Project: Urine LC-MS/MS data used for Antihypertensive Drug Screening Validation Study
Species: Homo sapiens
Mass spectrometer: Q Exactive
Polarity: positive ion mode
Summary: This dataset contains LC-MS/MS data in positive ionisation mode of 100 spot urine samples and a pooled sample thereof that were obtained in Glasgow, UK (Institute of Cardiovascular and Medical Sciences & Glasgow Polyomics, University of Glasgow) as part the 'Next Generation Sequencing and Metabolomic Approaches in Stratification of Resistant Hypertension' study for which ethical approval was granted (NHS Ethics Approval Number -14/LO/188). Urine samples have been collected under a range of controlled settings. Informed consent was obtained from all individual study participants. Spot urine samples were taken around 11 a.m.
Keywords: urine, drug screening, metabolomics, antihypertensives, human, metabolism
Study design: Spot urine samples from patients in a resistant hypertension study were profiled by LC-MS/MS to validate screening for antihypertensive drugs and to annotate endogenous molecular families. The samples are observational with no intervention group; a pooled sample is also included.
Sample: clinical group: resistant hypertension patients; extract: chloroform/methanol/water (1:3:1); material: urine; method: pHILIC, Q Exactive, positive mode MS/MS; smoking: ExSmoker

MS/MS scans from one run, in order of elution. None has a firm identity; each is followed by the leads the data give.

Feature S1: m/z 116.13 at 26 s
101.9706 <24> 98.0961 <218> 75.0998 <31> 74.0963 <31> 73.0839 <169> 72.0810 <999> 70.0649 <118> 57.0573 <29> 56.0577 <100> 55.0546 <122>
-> By mass alone: 72.0810 C4H10N+.

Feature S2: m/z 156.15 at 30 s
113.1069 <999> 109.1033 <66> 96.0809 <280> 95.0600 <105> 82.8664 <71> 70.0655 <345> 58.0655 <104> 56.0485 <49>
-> By mass alone: 113.1069 C6H13N2+, 96.0809 C6H10N+, 70.0655 C4H8N+, 58.0655 C3H8N+. Often a marker: 70.0655 (proline immonium); isomers are possible.

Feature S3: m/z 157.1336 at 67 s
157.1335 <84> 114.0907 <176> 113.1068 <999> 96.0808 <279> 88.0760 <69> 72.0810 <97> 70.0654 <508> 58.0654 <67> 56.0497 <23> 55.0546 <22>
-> By mass alone: 96.0808 C6H10N+, 88.0760 C4H10NO+, 72.0810 C4H10N+, 70.0654 C4H8N+, 58.0654 C3H8N+. Often a marker: 70.0654 (proline immonium); isomers are possible.

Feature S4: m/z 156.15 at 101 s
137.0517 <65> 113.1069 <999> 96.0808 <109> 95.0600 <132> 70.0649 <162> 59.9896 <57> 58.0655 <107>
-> By mass alone: 113.1069 C6H13N2+, 96.0808 C6H10N+, 70.0649 C4H8N+, 58.0655 C3H8N+. Often a marker: 70.0649 (proline immonium); isomers are possible.

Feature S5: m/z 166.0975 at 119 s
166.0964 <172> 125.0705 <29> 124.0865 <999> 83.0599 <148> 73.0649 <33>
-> By mass alone: 124.0865 C6H10N3+, 83.0599 C4H7N2+.

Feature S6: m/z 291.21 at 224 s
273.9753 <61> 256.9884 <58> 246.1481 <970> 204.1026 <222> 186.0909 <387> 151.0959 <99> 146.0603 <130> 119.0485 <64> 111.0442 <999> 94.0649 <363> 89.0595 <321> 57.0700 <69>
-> By mass alone: 89.0595 C4H9O2+, 57.0700 C4H9+. Often a marker: 89.0595 (polyethylene glycol unit); isomers are possible.

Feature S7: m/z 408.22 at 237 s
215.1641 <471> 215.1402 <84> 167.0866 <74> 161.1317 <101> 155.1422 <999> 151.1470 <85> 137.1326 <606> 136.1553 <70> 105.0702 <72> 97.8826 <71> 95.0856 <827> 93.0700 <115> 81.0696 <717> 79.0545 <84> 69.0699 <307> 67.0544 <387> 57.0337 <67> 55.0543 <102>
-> By mass alone: 137.1326 C10H17+, 105.0702 C8H9+, 95.0856 C7H11+, 93.0700 C7H9+, 81.0696 C6H9+, 79.0545 C6H7+, 69.0699 C5H9+, 67.0544 C5H7+, 57.0337 C3H5O+, 55.0543 C4H7+.

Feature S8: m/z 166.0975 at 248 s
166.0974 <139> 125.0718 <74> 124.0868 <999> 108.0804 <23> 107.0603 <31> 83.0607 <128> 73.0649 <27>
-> By mass alone: 124.0868 C6H10N3+, 83.0607 C4H7N2+.

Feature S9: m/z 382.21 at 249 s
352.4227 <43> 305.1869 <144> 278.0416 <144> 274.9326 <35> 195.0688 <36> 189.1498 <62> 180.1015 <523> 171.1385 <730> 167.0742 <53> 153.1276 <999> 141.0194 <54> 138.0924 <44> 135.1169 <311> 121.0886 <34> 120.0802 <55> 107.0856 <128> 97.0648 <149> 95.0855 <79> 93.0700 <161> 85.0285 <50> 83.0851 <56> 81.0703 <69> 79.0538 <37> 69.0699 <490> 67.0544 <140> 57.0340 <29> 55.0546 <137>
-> By mass alone: 171.1385 C10H19O2+, 153.1276 C10H17O+, 135.1169 C10H15+, 107.0856 C8H11+, 97.0648 C6H9O+, 95.0855 C7H11+, 93.0700 C7H9+, 85.0285 C4H5O2+, 83.0851 C6H11+, 81.0703 C6H9+, 69.0699 C5H9+, 67.0544 C5H7+, 55.0546 C4H7+.

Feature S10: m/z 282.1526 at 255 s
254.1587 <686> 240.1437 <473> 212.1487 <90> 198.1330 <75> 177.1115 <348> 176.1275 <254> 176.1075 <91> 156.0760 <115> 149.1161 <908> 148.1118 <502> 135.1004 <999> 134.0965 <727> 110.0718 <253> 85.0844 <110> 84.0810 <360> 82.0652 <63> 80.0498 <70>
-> By mass alone: 148.1118 C10H14N+, 134.0965 C9H12N+, 110.0718 C5H8N3+, 84.0810 C5H10N+, 82.0652 C5H8N+, 80.0498 C5H6N+. Often a marker: 110.0718 (histidine immonium), 84.0810 (lysine or pipecolate immonium); isomers are possible.

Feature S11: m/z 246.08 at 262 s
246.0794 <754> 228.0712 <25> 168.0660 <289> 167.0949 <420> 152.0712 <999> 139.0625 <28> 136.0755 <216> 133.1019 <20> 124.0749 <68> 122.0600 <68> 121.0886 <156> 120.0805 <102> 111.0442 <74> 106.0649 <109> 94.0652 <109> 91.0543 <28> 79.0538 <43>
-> By mass alone: 168.0660 C8H10NO3+, 152.0712 C8H10NO2+, 136.0755 C8H10NO+, 122.0600 C7H8NO+, 120.0805 C8H10N+, 111.0442 C6H7O2+, 106.0649 C7H8N+, 94.0652 C6H8N+. Often a marker: 136.0755 (tyrosine immonium); isomers are possible.

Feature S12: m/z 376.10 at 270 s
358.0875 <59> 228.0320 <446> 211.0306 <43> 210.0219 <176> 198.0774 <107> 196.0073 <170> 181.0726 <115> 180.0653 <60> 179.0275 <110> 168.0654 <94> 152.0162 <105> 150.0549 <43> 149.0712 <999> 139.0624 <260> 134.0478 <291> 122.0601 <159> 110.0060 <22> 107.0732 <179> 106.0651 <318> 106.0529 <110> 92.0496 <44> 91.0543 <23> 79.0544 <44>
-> By mass alone: 168.0654 C8H10NO3+, 122.0601 C7H8NO+, 106.0651 C7H8N+.

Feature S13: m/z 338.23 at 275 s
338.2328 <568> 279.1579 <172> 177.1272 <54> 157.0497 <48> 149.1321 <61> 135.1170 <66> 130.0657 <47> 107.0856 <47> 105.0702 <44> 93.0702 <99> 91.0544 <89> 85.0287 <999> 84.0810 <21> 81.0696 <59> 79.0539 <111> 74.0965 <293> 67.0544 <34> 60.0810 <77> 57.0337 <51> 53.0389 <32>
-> By mass alone: 135.1170 C10H15+, 93.0702 C7H9+, 91.0544 C7H7+, 85.0287 C4H5O2+, 81.0696 C6H9+, 79.0539 C6H7+, 74.0965 C4H12N+, 60.0810 C3H10N+, 57.0337 C3H5O+. Often a marker: 85.0287 (the acylcarnitine marker); isomers are possible.

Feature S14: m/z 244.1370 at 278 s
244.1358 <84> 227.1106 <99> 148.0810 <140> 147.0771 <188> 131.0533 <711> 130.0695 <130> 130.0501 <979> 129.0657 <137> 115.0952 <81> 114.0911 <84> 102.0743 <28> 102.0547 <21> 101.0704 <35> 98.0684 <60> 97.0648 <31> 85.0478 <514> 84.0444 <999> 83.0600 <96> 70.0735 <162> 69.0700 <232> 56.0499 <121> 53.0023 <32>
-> C11H19N2O4+; most likely C11H18N2O4 as [M+H]+. No structure assigned. The selected precursor is its M+1 isotope peak. Estimated probability 0.72.

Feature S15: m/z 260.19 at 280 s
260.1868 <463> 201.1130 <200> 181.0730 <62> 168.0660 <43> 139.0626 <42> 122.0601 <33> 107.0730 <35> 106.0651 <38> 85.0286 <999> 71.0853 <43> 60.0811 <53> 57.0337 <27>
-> By mass alone: 60.0811 C3H10N+.

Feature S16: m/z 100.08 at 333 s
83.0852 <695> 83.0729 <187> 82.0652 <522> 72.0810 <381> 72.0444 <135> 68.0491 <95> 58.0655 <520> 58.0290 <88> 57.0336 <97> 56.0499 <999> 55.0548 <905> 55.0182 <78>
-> Unassigned.
